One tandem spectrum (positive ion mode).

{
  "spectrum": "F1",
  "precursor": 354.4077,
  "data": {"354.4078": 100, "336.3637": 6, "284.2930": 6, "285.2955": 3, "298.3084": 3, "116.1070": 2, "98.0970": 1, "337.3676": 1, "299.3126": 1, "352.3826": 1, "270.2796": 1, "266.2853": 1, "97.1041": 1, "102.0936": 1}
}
Tentative composition C24H52N+. A better scan would help confirm this. It comes off at 9.5 min.

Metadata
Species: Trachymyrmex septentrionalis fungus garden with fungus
Acquired on: maXis
Material: fungus garden
Extract: dichloromethane-methanol 2:1
Strain: JKS1884
Method: C18 reverse phase, ESI positive, maXis Q-TOF
Dataset: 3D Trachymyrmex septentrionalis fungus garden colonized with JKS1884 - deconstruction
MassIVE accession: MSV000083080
